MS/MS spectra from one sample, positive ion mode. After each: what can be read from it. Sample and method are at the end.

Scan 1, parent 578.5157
(55.054 16) [C4H7+]
(57.070 19) [C4H9+]
(60.045 100) [C2H6NO+]
(67.054 36) [C5H7+]
(69.070 33) [C5H9+]
(71.085 15) [C5H11+]
(79.054 14) [C6H7+]
(81.070 66) [C6H9+]
(83.085 34) [C6H11+]
(85.101 9) [C6H13+]
(91.054 10) [C7H7+]
(93.070 27) [C7H9+]
(95.085 52) [C7H11+]
(97.101 26) [C7H13+]
(105.070 15) [C8H9+]
(107.085 21) [C8H11+]
(109.101 28) [C8H13+]
(111.117 11) [C8H15+]
(119.085 15) [C9H11+]
(121.101 29)
(123.117 26) [C9H15+]
(133.101 11) [C10H13+]
(135.117 16) [C10H15+]
(147.117 46) [C11H15+]
(149.132 10) [C11H17+]
(165.127 26) [C11H17O+]
(184.169 23) [C11H22NO+]
(261.221 11) [C18H29O+]
(264.268 45) [C18H34N+]
(265.250 13)
(282.279 56) [C18H36NO+]
(300.289 55) [C18H38NO2+]
(318.299 20) [C18H40NO3+]
(542.492 14) [C36H64NO2+ (loss of 2 H2O)]
(560.502 97) [C36H66NO3+ (loss of H2O)]
(561.505 21)
Interpretation: Ion C36H68NO4+, likely [M+H]+ of C36H67NO4; structure open. (p = 0.98). It comes off at 536 s.

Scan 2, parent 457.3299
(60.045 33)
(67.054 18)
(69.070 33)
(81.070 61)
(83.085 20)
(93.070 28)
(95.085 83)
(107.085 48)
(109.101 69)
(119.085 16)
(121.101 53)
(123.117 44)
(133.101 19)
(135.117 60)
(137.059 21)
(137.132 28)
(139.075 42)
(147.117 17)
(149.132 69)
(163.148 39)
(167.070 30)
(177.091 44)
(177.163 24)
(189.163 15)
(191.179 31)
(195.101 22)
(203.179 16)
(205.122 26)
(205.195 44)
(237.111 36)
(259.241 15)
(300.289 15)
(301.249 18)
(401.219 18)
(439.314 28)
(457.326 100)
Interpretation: Small ions: 163.148 C12H19+, 149.132 C11H17+, 147.117 C11H15+, 139.075 C8H11O2+, 137.132 C10H17+, 137.059 C8H9O2+, 135.117 C10H15+, 133.101 C10H13+, 123.117 C9H15+, 119.085 C9H11+, 109.101 C8H13+, 107.085 C8H11+, 95.085 C7H11+, 93.070 C7H9+, 83.085 C6H11+, 81.070 C6H9+, 69.070 C5H9+, 67.054 C5H7+, 60.045 C2H6NO+. It comes off at 537 s.

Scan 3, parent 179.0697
(58.065 3)
(67.054 5) [C5H7+]
(79.054 3)
(81.070 8) [C6H9+ (loss of C4H2O3)]
(83.085 2)
(91.054 5) [C7H7+ (loss of C3H4O3)]
(93.070 4)
(95.085 8) [C7H11+ (loss of C3O3)]
(105.070 9) [C8H9+ (loss of C2H2O3)]
(109.065 4)
(119.049 6) [C8H7O+ (loss of C2H4O2)]
(119.085 5)
(120.044 35)
(121.065 7) [C8H9O+ (loss of C2H2O2)]
(124.039 5)
(133.065 44) [C9H9O+ (loss of CH2O2)]
(133.101 5)
(134.068 3)
(137.060 5) [C8H9O2+ (loss of C2H2O)]
(138.055 8)
(138.091 6)
(149.059 100) [C9H9O2+ (loss of CH2O)]
(150.063 6)
(152.107 2)
(161.059 6) [C10H9O2+ (loss of H2O)]
(161.096 5)
(161.132 8)
(162.054 3)
(162.090 2)
(179.069 6) [C10H11O3+ (precursor)]
Interpretation: Ion C10H11O3+, likely [M+H]+ of C10H10O3; structure open. (p = 0.85). It comes off at 537 s.

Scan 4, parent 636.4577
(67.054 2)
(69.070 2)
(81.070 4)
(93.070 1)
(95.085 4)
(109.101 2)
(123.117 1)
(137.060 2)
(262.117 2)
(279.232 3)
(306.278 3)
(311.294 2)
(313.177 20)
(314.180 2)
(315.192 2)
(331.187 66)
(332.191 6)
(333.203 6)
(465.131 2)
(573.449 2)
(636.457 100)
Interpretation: Small ions: 95.085 C7H11+, 81.070 C6H9+. It comes off at 540 s.

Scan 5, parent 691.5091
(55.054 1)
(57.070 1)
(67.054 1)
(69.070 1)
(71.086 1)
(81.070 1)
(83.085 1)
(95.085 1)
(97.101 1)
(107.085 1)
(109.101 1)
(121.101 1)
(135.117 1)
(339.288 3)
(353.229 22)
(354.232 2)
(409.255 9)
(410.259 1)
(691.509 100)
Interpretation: Tentative composition C36H71N2O10+. This ion alone may not settle the call. It comes off at 540 s.

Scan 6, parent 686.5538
(55.054 8) [C4H7+]
(57.070 7) [C4H9+]
(67.054 30) [C5H7+]
(69.070 20) [C5H9+]
(71.085 10) [C5H11+]
(79.054 8) [C6H7+]
(81.070 31) [C6H9+]
(83.085 22) [C6H11+]
(93.070 17) [C7H9+]
(95.085 26) [C7H11+]
(97.101 19) [C7H13+]
(99.080 9) [C6H11O+]
(107.085 13) [C8H11+]
(109.101 41) [C8H13+]
(111.080 7) [C7H11O+]
(111.117 6) [C8H15+]
(121.101 18)
(125.096 7) [C8H13O+]
(135.117 17) [C10H15+]
(149.132 16) [C11H17+]
(173.117 16) [C9H17O3+]
(227.127 23) [C12H19O4+]
(229.143 44) [C12H21O4+]
(265.252 9) [C18H33O+]
(269.174 19) [C15H25O4+]
(277.216 19) [C18H29O2+]
(339.288 100) [C21H39O3+]
(340.292 13)
(351.253 13) [C21H35O4+]
(369.262 8) [C21H37O5+]
(493.388 60)
(494.391 11)
(533.419 46)
(534.423 9)
(615.496 12) [C39H67O5+ (loss of H9NO3)]
(633.507 11) [C39H69O6+ (loss of 2 H2O + NH3)]
Interpretation: Tentative composition C39H76NO8+. It comes off at 541 s.

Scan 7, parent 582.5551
(57.070 2)
(72.081 3)
(127.112 4) [C8H15O+]
(156.138 5) [C9H18NO+]
(170.154 19) [C10H20NO+]
(184.169 85) [C11H22NO+]
(185.173 5)
(197.081 3)
(200.164 12) [C11H22NO2+]
(339.288 2)
(382.367 4) [C24H48NO2+]
(565.531 3)
(582.556 100) [C35H72N3O3+ (precursor)]
Interpretation: Tentative composition C35H72N3O3+. (p = 0.73). It comes off at 542 s.

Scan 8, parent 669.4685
(55.054 1)
(57.070 1)
(60.045 2)
(67.054 3) [C5H7+]
(69.070 3) [C5H9+]
(79.054 1)
(81.070 4) [C6H9+]
(83.085 2) [C6H11+]
(93.070 2)
(95.085 4) [C7H11+]
(97.101 1)
(107.085 1)
(109.101 2) [C8H13+]
(119.085 1)
(121.101 2)
(123.117 1)
(133.101 1)
(135.117 1)
(282.279 1)
(317.208 6) [C18H30NaO3+]
(333.203 42) [C18H30NaO4+]
(334.206 4)
(337.273 4) [C21H37O3+]
(338.276 1)
(339.289 1)
(373.234 2) [C21H34NaO4+]
(389.229 5) [C21H34NaO5+]
(390.231 1)
(669.468 100) [C39H66NaO7+ (precursor)]
Interpretation: Tentative composition C39H66NaO7+. It comes off at 542 s.

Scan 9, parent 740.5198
(55.054 3)
(67.054 11) [C5H7+]
(69.070 5) [C5H9+]
(79.054 3)
(81.070 15) [C6H9+]
(83.085 4)
(93.070 4) [C7H9+]
(95.085 12) [C7H11+]
(97.101 2)
(107.085 3)
(109.101 6) [C8H13+]
(121.101 3)
(123.117 4)
(133.101 2)
(135.117 2)
(263.236 2)
(306.278 100) [C20H36NO+]
(307.282 12)
(337.273 18) [C21H37O3+]
(338.276 2)
(599.502 22) [C39H67O4+]
(600.505 5)
Interpretation: Ion C41H75NO8P+, likely [M+H]+ of C41H74NO8P; structure open. Likely class: Glycerophospholipids. (p = 0.99). It comes off at 543 s.
Candidates for C41H74NO8P [M+H]+, with the chance of each: LNAPE 18:2/N-18:2, CCCCCC=CCC=CCCCCCCCC(=O)NCCOP(=O)(O)OCC(O)COC(=O)CCCCCCCC=CCC=CCCCCC: 30%; not listed: 70%

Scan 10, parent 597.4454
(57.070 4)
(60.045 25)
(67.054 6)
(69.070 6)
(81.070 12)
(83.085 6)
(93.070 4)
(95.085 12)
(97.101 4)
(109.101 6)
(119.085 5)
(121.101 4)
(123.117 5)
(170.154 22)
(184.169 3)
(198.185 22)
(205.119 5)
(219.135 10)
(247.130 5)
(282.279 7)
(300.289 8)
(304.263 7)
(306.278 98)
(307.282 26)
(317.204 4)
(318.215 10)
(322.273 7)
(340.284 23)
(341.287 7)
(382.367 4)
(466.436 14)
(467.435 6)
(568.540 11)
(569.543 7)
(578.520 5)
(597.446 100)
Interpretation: Tentative composition C36H62NaO5+. This scan alone may not settle the call. Much of the strong signal is not assigned to this ion. It comes off at 543 s.

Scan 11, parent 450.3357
(55.054 2)
(57.070 10) [C4H9+]
(67.054 2)
(69.070 53) [C5H9+]
(81.070 5) [C6H9+]
(83.085 15) [C6H11+]
(93.070 2)
(95.085 5) [C7H11+]
(107.085 6) [C8H11+]
(109.101 5) [C8H13+]
(121.101 3)
(123.117 4)
(125.132 5) [C9H17+]
(133.101 7) [C10H13+]
(135.044 3)
(135.117 3)
(137.059 3)
(147.116 3)
(149.132 3)
(161.096 3)
(163.075 2)
(171.080 4)
(189.091 21) [C12H13O2+]
(191.106 3)
(203.106 4)
(217.122 2)
(229.122 2)
(267.174 3)
(283.168 6) [C19H23O2+]
(285.184 18) [C19H25O2+]
(286.187 3)
(339.231 5) [C23H31O2+]
(381.276 6)
(381.315 7) [C27H41O+ (loss of C3H3NO)]
(409.309 100) [C28H41O2+ (loss of C2H3N)]
(410.312 21)
Interpretation: Tentative composition C30H44NO2+. This ion alone may not settle the call. (p = 0.61). It comes off at 543 s.

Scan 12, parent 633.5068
(55.054 21) [C4H7+]
(67.054 68) [C5H7+]
(69.070 47) [C5H9+]
(71.085 20) [C5H11+]
(79.054 27) [C6H7+]
(81.070 100) [C6H9+]
(83.085 37) [C6H11+]
(91.054 17) [C7H7+]
(93.070 51) [C7H9+]
(95.085 91) [C7H11+]
(97.101 29) [C7H13+]
(99.080 16) [C6H11O+]
(105.070 21) [C8H9+]
(107.085 47) [C8H11+]
(109.101 58) [C8H13+]
(119.085 25) [C9H11+]
(121.101 58)
(123.117 34) [C9H15+]
(131.085 19) [C10H11+]
(133.101 29) [C10H13+]
(135.117 54) [C10H15+]
(145.101 22) [C11H13+]
(147.116 31) [C11H15+]
(149.132 40) [C11H17+]
(159.117 20) [C12H15+]
(161.132 27) [C12H17+]
(163.148 24) [C12H19+]
(173.132 26) [C13H17+]
(187.148 16) [C14H19+]
(243.210 36) [C18H27+]
(261.221 98) [C18H29O+]
(277.216 36) [C18H29O2+]
(335.257 16) [C21H35O3+]
(339.288 27) [C21H39O3+]
(615.497 21) [C39H67O5+ (loss of H2O)]
(633.504 45) [C39H69O6+ (precursor)]
Interpretation: Tentative composition C39H69O6+. It comes off at 543 s.

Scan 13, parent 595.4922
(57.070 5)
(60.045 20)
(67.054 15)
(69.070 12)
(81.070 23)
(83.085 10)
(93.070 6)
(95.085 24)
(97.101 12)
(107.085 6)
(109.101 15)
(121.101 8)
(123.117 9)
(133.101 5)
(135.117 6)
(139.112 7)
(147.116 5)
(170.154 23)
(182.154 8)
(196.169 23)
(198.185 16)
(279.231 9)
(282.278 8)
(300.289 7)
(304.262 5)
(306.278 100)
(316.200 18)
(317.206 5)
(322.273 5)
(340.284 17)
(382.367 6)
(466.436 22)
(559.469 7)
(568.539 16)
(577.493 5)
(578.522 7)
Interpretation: Tentative composition C36H67O6+. This scan alone may not settle the call. Much of the strong signal is not assigned to this ion. It comes off at 544 s.

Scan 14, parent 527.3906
(57.070 1) [C4H9+]
(67.054 1) [C5H7+]
(69.070 2) [C5H9+]
(71.086 1) [C5H11+]
(81.070 2) [C6H9+]
(83.085 1) [C6H11+]
(88.076 1)
(91.054 1) [C7H7+]
(93.070 1) [C7H9+]
(95.085 1) [C7H11+]
(102.091 1)
(105.070 1) [C8H9+]
(109.101 1) [C8H13+]
(111.080 1) [C7H11O+]
(133.101 11) [C10H13+]
(134.104 1)
(148.039 1)
(177.089 1)
(184.170 1)
(220.094 1)
(270.279 7)
(271.282 1)
(283.263 6) [C18H35O2+]
(284.266 2)
(314.173 1)
(331.188 2)
(339.288 1) [C21H39O3+]
(527.391 100) [C28H56NaO7+ (precursor)]
Interpretation: Ion C28H56NaO7+, likely [M+Na]+ of C28H56O7; structure open. (p = 0.71). It comes off at 545 s.
Candidates for C28H56O7 [M+Na]+, with the chance of each: CCCCCCCCCCCCCCCC(=O)OCCOCCOCCOCCOCCOCC: 34%; CCCCCCCCCCCCCCCCCC(=O)OCCOCCOCCOCCOCCO: 22%; not listed: 44%

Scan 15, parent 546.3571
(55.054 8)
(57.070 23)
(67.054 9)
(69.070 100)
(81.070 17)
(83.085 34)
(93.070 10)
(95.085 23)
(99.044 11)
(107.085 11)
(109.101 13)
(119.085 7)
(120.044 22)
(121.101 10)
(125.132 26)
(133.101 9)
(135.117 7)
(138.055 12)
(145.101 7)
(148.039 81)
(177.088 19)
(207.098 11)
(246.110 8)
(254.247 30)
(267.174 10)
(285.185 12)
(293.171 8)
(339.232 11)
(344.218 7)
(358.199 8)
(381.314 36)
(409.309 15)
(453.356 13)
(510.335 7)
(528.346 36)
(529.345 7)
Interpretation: Candidate ion formulas, none certain: C35H48NO4+ (score 0.87, explains 89%). If C35H48NO4+: assigned ions: 528.346 C35H46NO3+, 510.335 C35H44NO2+, 409.309 C28H41O2+, 381.314 C27H41O+, 339.232 C23H31O2+, 285.185 C19H25O2+, 267.174 C19H23O+, 254.247 C16H32NO+, 148.039 C8H6NO2+, 145.101 C11H13+, 138.055 C7H8NO2+, 135.117 C10H15+, 133.101 C10H13+, 125.132 C9H17+, 120.044 C7H6NO+, 119.085 C9H11+, 109.101 C8H13+, 107.085 C8H11+, 99.044 C5H7O2+, 95.085 C7H11+, 93.070 C7H9+, 83.085 C6H11+, 81.070 C6H9+, 69.070 C5H9+, 67.054 C5H7+, 57.070 C4H9+, 55.054 C4H7+. Losses from the precursor: H2O to 528.346. It comes off at 545 s.

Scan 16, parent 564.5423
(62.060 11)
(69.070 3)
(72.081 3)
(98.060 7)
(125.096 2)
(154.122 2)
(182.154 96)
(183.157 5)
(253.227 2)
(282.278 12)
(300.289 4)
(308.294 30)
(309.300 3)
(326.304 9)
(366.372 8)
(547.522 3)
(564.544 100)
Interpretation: Small ions: 98.060 C5H8NO+, 62.060 C2H8NO+. It comes off at 546 s.

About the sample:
Source: Alternaria
Instrument: Q Exactive
This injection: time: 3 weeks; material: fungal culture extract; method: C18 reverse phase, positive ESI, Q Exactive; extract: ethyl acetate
Data set: Chemical and Genetic Fungal Diversity
